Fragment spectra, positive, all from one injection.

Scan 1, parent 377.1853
{243.0877, 100}
{56.0503, 60} = C3H6N+
{104.0533, 54} = C4H10NS+
{69.0343, 33} = C4H5O+
{61.0115, 31} = C2H5S+
{172.0871, 31} = C10H10N3+
{377.1865, 30} = C15H29N4O5S+ (precursor)
{246.0906, 25}
{57.0343, 23} = C3H5O+
{216.0765, 23}
{61.0292, 9} = C2H5O2+
{86.0968, 9} = C5H12N+
{71.0498, 9} = C4H7O+
{99.0445, 9} = C5H7O2+
{81.0340, 8} = C5H5O+
{246.1445, 7}
{201.0697, 6} = C8H13N2O2S+
{75.0445, 6} = C3H7O2+
{73.0289, 6} = C3H5O2+
{359.1343, 6}
{53.0394, 6} = C4H5+
{212.0923, 6} = C10H14NO4+
{166.0863, 5} = C9H12NO2+
{360.1594, 5} = C15H26N3O5S+ loss of NH3
{198.0657, 5}
{87.0561, 5} = C3H7N2O+
{187.1074, 5}
{71.0134, 5} = C3H3O2+
{74.0607, 4} = C3H8NO+
{200.0814, 4}
{229.1176, 4}
Assignment: The ion is C15H29N4O5S+. Retention time: 4.9 min.

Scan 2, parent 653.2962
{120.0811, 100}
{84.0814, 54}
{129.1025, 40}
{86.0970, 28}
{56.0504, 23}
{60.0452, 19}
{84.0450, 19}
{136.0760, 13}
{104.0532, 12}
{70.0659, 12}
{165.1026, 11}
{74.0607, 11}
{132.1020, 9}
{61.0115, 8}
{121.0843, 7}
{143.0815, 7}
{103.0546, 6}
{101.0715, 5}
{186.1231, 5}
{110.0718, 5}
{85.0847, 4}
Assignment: Fragments with one fitting formula: 143.0815 C6H11N2O2+, 120.0811 C8H10N+, 103.0546 C8H7+, 86.0970 C5H12N+, 84.0814 C5H10N+, 84.0450 C4H6NO+, 74.0607 C3H8NO+, 70.0659 C4H8N+, 60.0452 C2H6NO+, 56.0504 C3H6N+. Possible markers: 120.0811 (phenylalanine immonium), 86.0970 (leucine or isoleucine immonium), 84.0814 (lysine or pipecolate immonium). Retention time: 4.9 min.

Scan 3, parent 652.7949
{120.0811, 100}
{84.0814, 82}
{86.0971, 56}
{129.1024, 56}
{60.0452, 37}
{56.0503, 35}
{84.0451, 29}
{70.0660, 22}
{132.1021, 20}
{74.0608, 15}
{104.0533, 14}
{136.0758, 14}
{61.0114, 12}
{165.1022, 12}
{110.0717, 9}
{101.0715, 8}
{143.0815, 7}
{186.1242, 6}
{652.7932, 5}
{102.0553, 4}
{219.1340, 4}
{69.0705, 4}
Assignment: Fragments with one fitting formula: 143.0815 C6H11N2O2+, 120.0811 C8H10N+, 110.0717 C5H8N3+, 101.0715 C4H9N2O+, 86.0971 C5H12N+, 84.0814 C5H10N+, 84.0451 C4H6NO+, 74.0608 C3H8NO+, 70.0660 C4H8N+, 60.0452 C2H6NO+, 56.0503 C3H6N+. Possible markers: 120.0811 (phenylalanine immonium), 86.0971 (leucine or isoleucine immonium), 84.0814 (lysine or pipecolate immonium). Retention time: 4.9 min.

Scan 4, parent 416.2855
{416.2855, 100} = C18H42NO9+ (precursor)
{89.0603, 36} = C4H9O2+
{371.2279, 28} = C16H35O9+ loss of C2H7N
{133.0860, 11} = C6H13O3+
{87.0453, 5} = C4H7O2+
{267.9991, 5}
{211.1284, 5}
{84.0815, 5}
{86.0974, 5}
Assignment: Ion C18H42NO9+, likely [M+NH4]+ of C18H38O9; structure open. Retention time: 4.8 min.
Ranked candidates for C18H38O9 [M+NH4]+: 3,6,9,12,15,18,21,24-octaoxahexacosan-1-ol, CCOCCOCCOCCOCCOCCOCCOCCOCCO (0.41); something else (0.59)

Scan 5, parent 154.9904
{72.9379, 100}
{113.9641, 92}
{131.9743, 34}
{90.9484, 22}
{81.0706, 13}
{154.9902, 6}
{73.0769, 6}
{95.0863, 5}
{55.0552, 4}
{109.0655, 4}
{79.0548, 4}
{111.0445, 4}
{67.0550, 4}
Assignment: Reads as inorganic or metal-containing ion. Retention time: 4.9 min.

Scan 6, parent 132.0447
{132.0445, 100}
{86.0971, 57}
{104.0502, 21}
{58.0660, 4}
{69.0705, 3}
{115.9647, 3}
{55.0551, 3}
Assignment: Ion C8H6NO+, likely [M+H]+ of C8H5NO; structure open. Retention time: 4.8 min.

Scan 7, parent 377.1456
{377.1450, 100} = C17H21N4O6+ (precursor)
{243.0877, 64}
{56.0503, 26} = C3H6N+
{104.0533, 22}
{69.0343, 22} = C4H5O+
{172.0874, 20} = C10H10N3+
{61.0116, 13}
{57.0343, 13} = C3H5O+
{216.0762, 10}
{246.0904, 8}
{99.0444, 6} = C5H7O2+
{71.0500, 6} = C4H7O+
{198.0655, 5}
{75.0447, 4} = C3H7O2+
{71.0135, 4} = C3H3O2+
{53.0394, 4} = C4H5+
{69.0516, 4}
{201.0706, 4}
{81.0339, 3} = C5H5O+
{61.0292, 3} = C2H5O2+
{69.0483, 3}
{87.0552, 3} = C3H7N2O+
{73.0108, 3}
Assignment: Tentatively Riboflavin, Cc1cc2nc3c(=O)[nH]c(=O)nc-3n(CC(O)C(O)C(O)CO)c2cc1C (C17H20N4O6, [M+H]+). Likely class: Pteridines and derivatives. Retention time: 4.9 min.
Ranked candidates for C17H20N4O6 [M+H]+: Riboflavin, Cc1cc2nc3c(=O)[nH]c(=O)nc-3n(CC(O)C(O)C(O)CO)c2cc1C (0.63); Cc1cc2nc3[nH]c(=O)n(CC(O)C(O)C(O)CO)c(=O)c3nc2cc1C (0.12); Cc1cc2nc(-c3nnco3)c(=O)n(CC(O)C(O)C(O)CO)c2cc1C (0.09); Cc1cccc2c1nc1c(=O)n(C)c(=O)nc-1n2CC(O)C(O)C(O)CO (0.05); something else (0.11)

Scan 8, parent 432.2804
{89.0603, 100} = C4H9O2+ from *CCOCCO
{415.2538, 57} = C18H39O10+ loss of NH3
{432.2805, 50} = C18H42NO10+ (precursor)
{133.0861, 26} = C6H13O3+ from *CCOCCOCCO
{87.0447, 6} = C4H7O2+
Assignment: [M+NH4]+ of C18H38O10, probably Nonaethylene glycol, OCCOCCOCCOCCOCCOCCOCCOCCOCCO. Retention time: 4.9 min.
Ranked candidates for C18H38O10 [M+NH4]+: Nonaethylene glycol, OCCOCCOCCOCCOCCOCCOCCOCCOCCO (0.86); something else (0.14)

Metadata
Organism or sample type: Mus musculus
Mass spectrometer: Q Exactive
Preparation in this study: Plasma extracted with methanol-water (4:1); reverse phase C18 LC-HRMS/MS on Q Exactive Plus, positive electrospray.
Sample metadata: material: blood plasma; treatment: control diet; strain: C57Bl/6j; extract: methanol-water (4:1); health: healthy; method: C18 positive, Q Exactive Plus
Data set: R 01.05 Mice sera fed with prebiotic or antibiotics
